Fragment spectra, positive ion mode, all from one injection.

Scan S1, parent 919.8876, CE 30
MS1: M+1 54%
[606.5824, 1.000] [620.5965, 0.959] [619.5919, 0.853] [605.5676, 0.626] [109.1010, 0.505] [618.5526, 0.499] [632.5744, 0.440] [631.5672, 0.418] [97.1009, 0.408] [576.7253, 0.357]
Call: Ion formula C59H116NO5+; adduct and structure open. The selected precursor is its M+1 isotope peak. Retention time: 1308 s.

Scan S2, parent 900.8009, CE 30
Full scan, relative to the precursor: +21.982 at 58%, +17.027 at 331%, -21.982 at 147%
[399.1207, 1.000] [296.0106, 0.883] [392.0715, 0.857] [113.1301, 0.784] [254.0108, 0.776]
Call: Ion formula C57H106NO6+; adduct and structure open. Retention time: 1306 s.

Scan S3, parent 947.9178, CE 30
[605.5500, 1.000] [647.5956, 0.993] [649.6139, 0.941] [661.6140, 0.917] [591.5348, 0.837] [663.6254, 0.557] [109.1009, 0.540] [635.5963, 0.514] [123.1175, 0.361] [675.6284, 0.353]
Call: By mass alone: 109.1009 C8H13+. No confident formula. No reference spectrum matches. The spectrum may be mixed. Retention time: 1307 s.

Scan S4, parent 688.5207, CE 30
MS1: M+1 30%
[89.0597, 1.000] [C4H9O2+] [133.0853, 0.797] [C6H13O3+] [110.8588, 0.172] [105.1030, 0.158] [329.6946, 0.154] [670.0026, 0.149] [182.9625, 0.129] [180.8507, 0.120]
Call: Tentative composition C34H74NO12+. (p = 0.69). Retention time: 1309 s.
Candidates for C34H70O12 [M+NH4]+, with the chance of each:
- CCCCCCCCCCCCOCCOCCOCCOCCOCCOCCOCCOCCOCCOCCOCCO (0.16)
- CCCCCCCOCCOCCOCCOCCOCCOCCOCCOCCOCCOCCOCCOCCCCC (0.03)
- none of these (0.81)

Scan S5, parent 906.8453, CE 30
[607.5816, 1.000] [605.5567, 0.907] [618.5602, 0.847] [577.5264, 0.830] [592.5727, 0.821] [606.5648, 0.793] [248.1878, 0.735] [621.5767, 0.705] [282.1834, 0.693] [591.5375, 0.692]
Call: Tentative composition C57H112NO6+. This scan alone may not settle the call. The spectrum may be mixed. Retention time: 1309 s.

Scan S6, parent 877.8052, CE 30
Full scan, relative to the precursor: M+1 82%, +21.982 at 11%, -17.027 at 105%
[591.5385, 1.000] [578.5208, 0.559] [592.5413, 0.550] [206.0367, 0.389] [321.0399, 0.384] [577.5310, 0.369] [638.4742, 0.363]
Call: Ion formula C55H106NO6+; adduct and structure open. The selected precursor is its M+1 isotope peak. Retention time: 1307 s.

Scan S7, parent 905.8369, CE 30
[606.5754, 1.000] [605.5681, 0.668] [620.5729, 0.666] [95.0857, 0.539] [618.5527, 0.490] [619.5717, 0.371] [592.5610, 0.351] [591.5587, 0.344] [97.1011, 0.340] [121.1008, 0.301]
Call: Tentative composition C57H110NO6+. The selected precursor is its M+1 isotope peak. The spectrum may be mixed. Retention time: 1309 s.

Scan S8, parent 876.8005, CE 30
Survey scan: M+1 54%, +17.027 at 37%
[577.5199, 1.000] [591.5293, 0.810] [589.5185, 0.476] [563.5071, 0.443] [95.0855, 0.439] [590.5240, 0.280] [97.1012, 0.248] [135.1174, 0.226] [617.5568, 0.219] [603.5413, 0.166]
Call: Ion formula C55H106NO6+; adduct and structure open. Retention time: 1307 s.

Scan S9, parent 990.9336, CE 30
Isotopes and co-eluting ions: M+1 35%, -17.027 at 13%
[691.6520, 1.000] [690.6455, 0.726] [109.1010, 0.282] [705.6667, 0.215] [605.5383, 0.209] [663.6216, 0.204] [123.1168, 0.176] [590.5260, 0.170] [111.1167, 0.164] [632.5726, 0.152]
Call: Tentative composition C63H122NO6+. The selected precursor is its M+2 isotope peak. Retention time: 1307 s.

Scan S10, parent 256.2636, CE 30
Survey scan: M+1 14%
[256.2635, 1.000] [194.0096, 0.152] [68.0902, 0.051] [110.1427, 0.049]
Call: Tentative composition C16H34NO+. This scan alone may not settle the call. Retention time: 1308 s.

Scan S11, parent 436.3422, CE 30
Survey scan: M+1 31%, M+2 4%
[149.0232, 1.000] [C8H5O3+] [167.0340, 0.215] [C8H7O4+] [57.0698, 0.124] [C4H9+] [71.0855, 0.117] [C5H11+] [300.2914, 0.083] [352.8266, 0.069]
Call: Likely formula C26H42O4 ([M+NH4]+, ion C26H46NO4+). (p = 0.92). Retention time: 1308 s.
Candidates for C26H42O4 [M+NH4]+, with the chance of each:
- Dinonyl phthalate, CCCCCCCCCOC(=O)c1ccccc1C(=O)OCCCCCCCCC (0.11)
- Octyl decyl phthalate, CCCCCCCCCCOC(=O)c1ccccc1C(=O)OCCCCCCCC (0.05)
- 1-O-heptyl 2-O-undecyl benzene-1,2-dicarboxylate, CCCCCCCCCCCOC(=O)c1ccccc1C(=O)OCCCCCCC (0.04)
- bis(2-ethylheptyl) benzene-1,2-dicarboxylate, CCCCCC(CC)COC(=O)c1ccccc1C(=O)OCC(CC)CCCCC (0.03)
- none of these (0.77)

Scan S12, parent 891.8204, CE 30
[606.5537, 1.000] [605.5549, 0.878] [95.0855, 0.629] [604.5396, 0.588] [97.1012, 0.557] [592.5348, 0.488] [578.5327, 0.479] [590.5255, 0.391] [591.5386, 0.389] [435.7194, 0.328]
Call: Tentative composition C56H108NO6+. The selected precursor is its M+1 isotope peak. The spectrum may be mixed. Retention time: 1307 s.

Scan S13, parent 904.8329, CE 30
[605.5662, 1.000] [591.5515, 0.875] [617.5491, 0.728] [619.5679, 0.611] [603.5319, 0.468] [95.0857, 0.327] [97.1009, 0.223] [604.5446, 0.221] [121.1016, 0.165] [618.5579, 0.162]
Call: Ion formula C57H110NO6+; adduct and structure open. The spectrum may be mixed. Retention time: 1308 s.

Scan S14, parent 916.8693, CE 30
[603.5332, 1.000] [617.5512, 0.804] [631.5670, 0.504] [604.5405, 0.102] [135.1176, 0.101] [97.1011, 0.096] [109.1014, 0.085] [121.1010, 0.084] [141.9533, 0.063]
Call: Likely formula C59H110O5 ([M+NH4]+, ion C59H114NO5+). The spectrum may be mixed. Retention time: 1310 s.

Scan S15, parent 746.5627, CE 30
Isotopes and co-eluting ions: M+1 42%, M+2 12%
[89.0598, 1.000] [C4H9O2+] [133.0861, 0.798] [C6H13O3+] [177.1134, 0.243] [400.3161, 0.190] [387.3906, 0.170] [361.0666, 0.168]
Call: Likely formula C37H76O13 ([M+NH4]+, ion C37H80NO13+). (p = 0.86). Retention time: 1309 s.
Candidates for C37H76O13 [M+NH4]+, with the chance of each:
- CCCCCCCCCCCCCOCCOCCOCCOCCOCCOCCOCCOCCOCCOCCOCCOCCO (0.46)
- CC(C)CCCCCCCCCCOCCOCCOCCOCCOCCOCCOCCOCCOCCOCCOCCOCCO (0.04)
- none of these (0.50)

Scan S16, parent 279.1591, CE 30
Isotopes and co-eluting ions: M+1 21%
[149.0232, 1.000] [C8H5O3+] [140.9874, 0.041] [52.8992, 0.038]
Call: Tentative composition C16H23O4+. Class: Benzene and substituted derivatives. (p = 0.89). Retention time: 1308 s.
Candidates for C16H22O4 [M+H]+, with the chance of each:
- Dibutyl phthalate, CCCCOC(=O)c1ccccc1C(=O)OCCCC (0.26)
- Octyl hydrogen phthalate, CCCCCCCCOC(=O)c1ccccc1C(=O)O (0.05)
- Diisobutyl phthalate, CC(C)COC(=O)c1ccccc1C(=O)OCC(C)C (0.04)
- none of these (0.65)

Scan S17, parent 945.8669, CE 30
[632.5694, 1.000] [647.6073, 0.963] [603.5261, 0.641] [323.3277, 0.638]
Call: Ion formula C60H114NO6+; adduct and structure open. The selected precursor is its M+1 isotope peak. The spectrum may be mixed. Retention time: 1306 s.

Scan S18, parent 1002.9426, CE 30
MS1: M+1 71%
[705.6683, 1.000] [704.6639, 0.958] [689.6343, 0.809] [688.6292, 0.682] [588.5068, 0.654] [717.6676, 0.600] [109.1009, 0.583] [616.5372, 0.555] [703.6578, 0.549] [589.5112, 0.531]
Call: Tentative composition C64H124NO6+. Retention time: 1308 s.

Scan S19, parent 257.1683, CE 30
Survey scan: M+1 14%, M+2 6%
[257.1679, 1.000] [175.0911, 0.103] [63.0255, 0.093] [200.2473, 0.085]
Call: Ion formula C13H25N2OS+; adduct and structure open. This scan alone may not settle the call. Retention time: 1307 s.

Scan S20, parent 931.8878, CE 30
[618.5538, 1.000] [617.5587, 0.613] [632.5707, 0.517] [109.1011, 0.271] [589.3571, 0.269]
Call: Tentative composition C60H116NO5+. The selected precursor is its M+1 isotope peak. Retention time: 1307 s.

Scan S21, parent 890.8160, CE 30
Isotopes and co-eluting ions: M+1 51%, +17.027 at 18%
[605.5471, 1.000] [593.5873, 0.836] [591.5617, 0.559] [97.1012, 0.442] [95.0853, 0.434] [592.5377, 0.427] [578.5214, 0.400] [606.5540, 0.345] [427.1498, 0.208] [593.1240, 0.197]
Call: Tentative composition C56H108NO6+. Retention time: 1308 s.

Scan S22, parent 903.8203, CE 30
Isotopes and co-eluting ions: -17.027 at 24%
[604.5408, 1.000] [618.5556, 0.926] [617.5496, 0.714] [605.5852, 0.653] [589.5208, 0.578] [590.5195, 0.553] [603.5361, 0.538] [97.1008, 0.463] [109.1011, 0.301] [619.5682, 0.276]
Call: Tentative composition C57H108NO6+. Retention time: 1307 s.

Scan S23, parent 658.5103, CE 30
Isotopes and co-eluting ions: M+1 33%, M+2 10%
[89.0596, 1.000] [C4H9O2+] [133.0857, 0.967] [C6H13O3+] [177.1119, 0.242] [C8H17O4+] [87.0438, 0.104] [C4H7O2+] [287.2348, 0.096] [161.0309, 0.095] [267.9063, 0.091] [300.2825, 0.084]
Call: Likely formula C33H68O11 ([M+NH4]+, ion C33H72NO11+). (p = 0.77). Retention time: 1310 s.
Candidates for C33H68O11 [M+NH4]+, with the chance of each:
- C13-Alcohol-10-ethoxylate, CCCCCCCCCCCCCOCCOCCOCCOCCOCCOCCOCCOCCOCCOCCO (0.23)
- CCCCCCCCCCCC(C)OCCOCCOCCOCCOCCOCCOCCOCCOCCOCCO (0.20)
- CC(C)CCCCCCCCCCOCCOCCOCCOCCOCCOCCOCCOCCOCCOCCO (0.05)
- none of these (0.52)

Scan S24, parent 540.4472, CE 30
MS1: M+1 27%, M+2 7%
[133.0857, 1.000] [89.0594, 0.921] [327.2008, 0.245] [C14H31O8+] [177.1124, 0.218] [358.1159, 0.120] [378.7374, 0.118] [101.9178, 0.114] [442.6720, 0.111] [300.1363, 0.106] [292.0100, 0.103]
Call: Tentatively CCCCCCCCCCCCCCOCCOCCOCCOCCOCCOCCOCCO or a related isomer (C28H58O8, [M+NH4]+). (p = 0.58). Retention time: 1310 s.
Candidates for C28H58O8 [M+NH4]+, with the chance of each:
- CCCCCCCCCCCCCCOCCOCCOCCOCCOCCOCCOCCO (0.58)
- none of these (0.42)

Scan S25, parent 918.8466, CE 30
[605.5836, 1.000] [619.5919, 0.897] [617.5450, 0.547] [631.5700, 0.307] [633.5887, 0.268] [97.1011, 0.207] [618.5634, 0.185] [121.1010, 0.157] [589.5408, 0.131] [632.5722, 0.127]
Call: Tentative composition C58H112NO6+. The spectrum may be mixed. Retention time: 1310 s.

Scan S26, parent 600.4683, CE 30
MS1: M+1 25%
[89.0595, 1.000] [C4H9O2+] [133.0859, 0.714] [C6H13O3+] [177.1130, 0.207] [407.2189, 0.128] [525.3815, 0.118] [92.9345, 0.112]
Call: Likely Polidocanol, CCCCCCCCCCCCOCCOCCOCCOCCOCCOCCOCCOCCOCCO or a close isomer (C30H62O10, [M+NH4]+). (p = 0.86). Retention time: 1307 s.
Candidates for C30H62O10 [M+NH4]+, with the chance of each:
- Polidocanol, CCCCCCCCCCCCOCCOCCOCCOCCOCCOCCOCCOCCOCCO (0.86)
- none of these (0.14)

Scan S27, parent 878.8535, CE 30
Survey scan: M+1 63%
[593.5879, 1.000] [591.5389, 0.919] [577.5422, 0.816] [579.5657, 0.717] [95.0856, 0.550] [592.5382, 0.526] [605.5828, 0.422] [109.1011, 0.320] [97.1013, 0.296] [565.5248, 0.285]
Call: Ion formula C56H112NO5+; adduct and structure open. Retention time: 1307 s.

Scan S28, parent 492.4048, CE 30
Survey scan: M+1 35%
[102.1275, 1.000] [C6H16N+] [88.1119, 0.024] [60.0809, 0.020] [103.1313, 0.010]
Call: Tentative composition C30H54NO4+. (p = 0.72). Retention time: 1307 s.

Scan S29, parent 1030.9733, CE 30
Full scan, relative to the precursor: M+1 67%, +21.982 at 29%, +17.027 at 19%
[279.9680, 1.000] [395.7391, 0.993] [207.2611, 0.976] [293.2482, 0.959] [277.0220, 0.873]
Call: Tentative composition C66H128NO6+. Some main peaks are unassigned, so the spectrum may be mixed. Retention time: 1308 s.

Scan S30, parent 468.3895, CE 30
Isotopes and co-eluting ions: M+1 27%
[89.0595, 1.000] [133.0853, 0.763] [283.1753, 0.486] [C12H27O7+] [177.1126, 0.344] [424.4778, 0.229] [253.7135, 0.137] [151.1358, 0.130]
Call: Likely formula C24H50O7 ([M+NH4]+, ion C24H54NO7+). Class: Organooxygen compounds. (p = 0.88). Retention time: 1307 s.
Candidates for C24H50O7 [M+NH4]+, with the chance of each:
- Hexaethylene glycol monododecyl ether, CCCCCCCCCCCCOCCOCCOCCOCCOCCOCCO (0.15)
- CCCCCCCCCCC(C)OCCOCCOCCOCCOCCOCCO (in silico) (0.05)
- CCCCCCCC(CCCC)OCCOCCOCCOCCOCCOCCO (0.04)
- none of these (0.76)

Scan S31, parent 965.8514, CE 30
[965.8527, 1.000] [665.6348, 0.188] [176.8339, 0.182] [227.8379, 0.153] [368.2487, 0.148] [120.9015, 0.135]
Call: Ion formula C61H114NaO6+; adduct and structure open. This ion alone may not settle the call. The spectrum may be mixed. Retention time: 1309 s.

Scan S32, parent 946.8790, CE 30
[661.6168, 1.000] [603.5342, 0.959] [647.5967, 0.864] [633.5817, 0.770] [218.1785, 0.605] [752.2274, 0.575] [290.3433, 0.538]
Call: Ion formula C60H116NO6+; adduct and structure open. The spectrum may be mixed. Retention time: 1310 s.

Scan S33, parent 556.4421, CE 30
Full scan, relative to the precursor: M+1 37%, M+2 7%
[133.0858, 1.000] [C6H13O3+] [89.0594, 0.972] [C4H9O2+] [177.1125, 0.356] [C8H17O4+] [371.2278, 0.233] [C16H35O9+] [98.9942, 0.098]
Call: Likely Octaethylene glycol monododecyl ether, CCCCCCCCCCCCOCCOCCOCCOCCOCCOCCOCCOCCO or a close isomer (C28H58O9, [M+NH4]+). (p = 0.75). Retention time: 1310 s.
Candidates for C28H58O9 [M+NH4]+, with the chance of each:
- Octaethylene glycol monododecyl ether, CCCCCCCCCCCCOCCOCCOCCOCCOCCOCCOCCOCCO (0.75)
- none of these (0.25)

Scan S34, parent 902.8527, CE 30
[603.5342, 1.000] [C39H71O4+] [589.5212, 0.713] [617.5542, 0.606] [95.0857, 0.270] [C7H11+] [265.2522, 0.154] [C18H33O+] [97.1009, 0.143] [C7H13+] [109.1013, 0.142] [C8H13+] [618.5510, 0.127] [615.8048, 0.116] [121.1014, 0.115] [C9H13+]
Call: Tentative composition C58H112NO5+. The spectrum may be mixed. Retention time: 1309 s.

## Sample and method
Acquired on: Thermo Orbitrap ID-X Tribrid
Run details: method: positive mode lipidomics, C18; run type: pooled QC; chromatography: Reversed phase; Thermo Accucore Vanquish C18+ UHPLC (100 x 2.1mm, 1.5um); material: Worms
Data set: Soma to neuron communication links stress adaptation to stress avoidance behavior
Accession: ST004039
